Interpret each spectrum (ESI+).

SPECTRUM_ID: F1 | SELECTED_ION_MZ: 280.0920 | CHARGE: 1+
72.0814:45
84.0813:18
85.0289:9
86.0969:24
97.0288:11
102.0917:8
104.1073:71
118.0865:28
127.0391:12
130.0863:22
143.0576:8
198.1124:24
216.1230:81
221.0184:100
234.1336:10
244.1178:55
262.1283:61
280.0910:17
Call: Tentatively Glycero-3-phosphocholine, C[N+](C)(C)CCOP(=O)([O-])OCC(O)CO (C8H20NO6P, [M+Na]+). (p = 0.58). Observed at 17 s.
Candidates for C8H20NO6P [M+Na]+, with the chance of each: Glycero-3-phosphocholine, C[N+](C)(C)CCOP(=O)([O-])OCC(O)CO 58% | beta-glycerylphosphocholine, C[N+](C)(C)CCOP(=O)([O-])OC(CO)CO 5% | not listed 37%
Assigned peaks: m/z 280.0910 C8H20NNaO6P+ precursor | m/z 221.0184 C5H11NaO6P+ (loss of C3H9N) | m/z 130.0863 C6H12NO2+ (loss of C2H8NaO4P) | m/z 127.0391 C6H7O3+ (loss of C2H13NNaO3P) | m/z 118.0865 C5H12NO2+ (loss of C3H8NaO4P) | m/z 104.1073 C5H14NO+ (loss of C3H6NaO5P) | m/z 102.0917 C5H12NO+ (loss of C3H8NaO5P) | m/z 97.0288 C5H5O2+ (loss of C3H15NNaO4P) | m/z 86.0969 C5H12N+ (loss of C3H8NaO6P) | m/z 85.0289 C4H5O2+ (loss of C4H15NNaO4P) | m/z 84.0813 C5H10N+ (loss of C3H10NaO6P) | m/z 72.0814 C4H10N+

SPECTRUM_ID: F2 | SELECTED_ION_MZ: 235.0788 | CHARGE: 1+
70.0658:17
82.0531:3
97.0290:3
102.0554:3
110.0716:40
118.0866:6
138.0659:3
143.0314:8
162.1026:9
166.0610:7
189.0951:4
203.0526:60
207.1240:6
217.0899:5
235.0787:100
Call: Mass differences fit CH4O to 203.0526. Low-mass fragments fit 166.0610 C7H8N3O2+, 162.1026 C9H12N3+, 110.0716 C5H8N3+, 70.0658 C4H8N+. Commonly read as 110.0716 (histidine immonium), 70.0658 (proline immonium), though other structures fit. Observed at 18 s.

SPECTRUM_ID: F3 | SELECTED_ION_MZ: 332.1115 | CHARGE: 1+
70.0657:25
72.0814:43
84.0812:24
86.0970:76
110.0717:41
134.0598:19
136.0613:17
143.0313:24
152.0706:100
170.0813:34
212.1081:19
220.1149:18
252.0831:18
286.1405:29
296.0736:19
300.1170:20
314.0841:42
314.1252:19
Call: Low-mass fragments fit 170.0813 C8H12NO3+, 152.0706 C8H10NO2+, 110.0717 C5H8N3+, 86.0970 C5H12N+, 84.0812 C5H10N+, 72.0814 C4H10N+, 70.0657 C4H8N+. Commonly read as 110.0717 (histidine immonium), 86.0970 (leucine or isoleucine immonium), 84.0812 (lysine or pipecolate immonium), though other structures fit. Observed at 18 s.

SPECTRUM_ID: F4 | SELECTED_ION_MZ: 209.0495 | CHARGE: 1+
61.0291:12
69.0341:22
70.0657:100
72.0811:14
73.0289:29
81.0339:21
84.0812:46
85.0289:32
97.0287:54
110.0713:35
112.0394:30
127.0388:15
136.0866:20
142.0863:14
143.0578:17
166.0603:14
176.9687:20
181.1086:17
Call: Low-mass fragments fit 110.0713 C5H8N3+, 85.0289 C4H5O2+, 81.0339 C5H5O+, 73.0289 C3H5O2+, 70.0657 C4H8N+, 69.0341 C4H5O+, 61.0291 C2H5O2+. Commonly read as 110.0713 (histidine immonium), 70.0657 (proline immonium), though other structures fit. Observed at 18 s.

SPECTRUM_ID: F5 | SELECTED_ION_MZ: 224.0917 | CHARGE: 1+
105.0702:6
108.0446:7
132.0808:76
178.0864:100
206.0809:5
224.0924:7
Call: Tentatively 2-(carboxymethylamino)-3-phenylpropanoic acid, O=C(O)CNC(Cc1ccccc1)C(=O)O (C11H13NO4, [M+H]+). (p = 0.51). Observed at 27 s.
Candidates for C11H13NO4 [M+H]+, with the chance of each: 2-(carboxymethylamino)-3-phenylpropanoic acid, O=C(O)CNC(Cc1ccccc1)C(=O)O 51% | not listed 49%
Assigned peaks: m/z 224.0924 C11H14NO4+ precursor | m/z 206.0809 C11H12NO3+ (loss of H2O) | m/z 178.0864 C10H12NO2+ (loss of CH2O2) | m/z 132.0808 C9H10N+ (loss of C2H4O4) | m/z 108.0446 C6H6NO+ (loss of C5H8O3) | m/z 105.0702 C8H9+ (loss of C3H5NO4)

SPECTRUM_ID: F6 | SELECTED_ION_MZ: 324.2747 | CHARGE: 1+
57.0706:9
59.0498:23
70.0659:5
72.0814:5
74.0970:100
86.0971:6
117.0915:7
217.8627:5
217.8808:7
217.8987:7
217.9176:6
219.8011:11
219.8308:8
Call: Best ion formula, uncertain: C16H38NO5+. (p = 0.66). Observed at 135 s.
Assigned peaks: m/z 117.0915 C6H13O2+ | m/z 59.0498 C3H7O+ | m/z 57.0706 C4H9+

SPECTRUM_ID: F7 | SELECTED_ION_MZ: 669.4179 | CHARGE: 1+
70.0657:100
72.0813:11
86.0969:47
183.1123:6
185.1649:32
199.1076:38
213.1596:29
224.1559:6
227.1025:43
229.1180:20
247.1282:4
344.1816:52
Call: Low-mass fragments fit 86.0969 C5H12N+, 72.0813 C4H10N+, 70.0657 C4H8N+. Commonly read as 86.0969 (leucine or isoleucine immonium), 70.0657 (proline immonium), though other structures fit. Observed at 168 s.

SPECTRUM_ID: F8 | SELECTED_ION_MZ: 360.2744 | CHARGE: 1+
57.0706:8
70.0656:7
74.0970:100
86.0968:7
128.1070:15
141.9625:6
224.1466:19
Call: Best ion formula, uncertain: C19H38NO5+. (p = 0.82). Observed at 169 s.
Candidates for C19H37NO5 [M+H]+, with the chance of each: CCN(CC)CCCCOC(C1COC(C)(C)O1)C1COC(C)(C)O1 17% | not listed 83%
Assigned peaks: m/z 128.1070 C7H14NO+ | m/z 86.0968 C5H12N+ | m/z 74.0970 C4H12N+ | m/z 70.0656 C4H8N+ | m/z 57.0706 C4H9+

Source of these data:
The study covers: Botrytis cinerea, Bacillus subtilis
MS platform: Q Exactive HF
Preparation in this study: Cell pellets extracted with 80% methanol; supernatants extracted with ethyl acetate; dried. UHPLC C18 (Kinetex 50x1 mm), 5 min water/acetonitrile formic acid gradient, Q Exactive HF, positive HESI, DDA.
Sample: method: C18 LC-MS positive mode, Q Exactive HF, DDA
Data set: Botrytis-Bacillus - Interaction
